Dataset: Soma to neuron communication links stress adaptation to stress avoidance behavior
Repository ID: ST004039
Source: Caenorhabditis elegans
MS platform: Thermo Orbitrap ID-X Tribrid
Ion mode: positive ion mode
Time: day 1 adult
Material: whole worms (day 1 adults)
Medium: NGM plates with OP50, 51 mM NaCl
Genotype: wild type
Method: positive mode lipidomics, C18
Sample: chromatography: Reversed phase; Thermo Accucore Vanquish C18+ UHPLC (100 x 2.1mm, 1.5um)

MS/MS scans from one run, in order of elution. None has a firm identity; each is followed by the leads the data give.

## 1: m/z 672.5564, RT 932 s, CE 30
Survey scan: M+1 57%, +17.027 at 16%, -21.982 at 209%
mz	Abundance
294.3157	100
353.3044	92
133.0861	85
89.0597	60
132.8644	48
Ion formula C42H74NO5+; adduct and structure open. This scan alone may not settle the call. Confidence 0.97.
Assigned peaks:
- 294.3157 C20H40N+
- 353.3044 C22H41O3+

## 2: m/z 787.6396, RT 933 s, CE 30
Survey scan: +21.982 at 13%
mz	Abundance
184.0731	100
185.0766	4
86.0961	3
Best ion formula, uncertain: C45H89NO7P+.

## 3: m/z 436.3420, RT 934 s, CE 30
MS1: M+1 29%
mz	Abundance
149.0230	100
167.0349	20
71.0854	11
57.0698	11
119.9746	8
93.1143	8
C26H46NO4+; most likely C26H42O4 as [M+NH4]+. No structure assigned. Confidence 0.92.
Assigned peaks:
- 57.0698 C4H9+
- 71.0854 C5H11+
- 149.0230 C8H5O3+
Candidates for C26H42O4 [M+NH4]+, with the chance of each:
- 0.11 Dinonyl phthalate, CCCCCCCCCOC(=O)c1ccccc1C(=O)OCCCCCCCCC
- 0.05 Octyl decyl phthalate, CCCCCCCCCCOC(=O)c1ccccc1C(=O)OCCCCCCCC
- 0.04 1-O-heptyl 2-O-undecyl benzene-1,2-dicarboxylate, CCCCCCCCCCCOC(=O)c1ccccc1C(=O)OCCCCCCC
- 0.03 bis(2-ethylheptyl) benzene-1,2-dicarboxylate, CCCCCC(CC)COC(=O)c1ccccc1C(=O)OCC(CC)CCCCC
- 0.77 something else
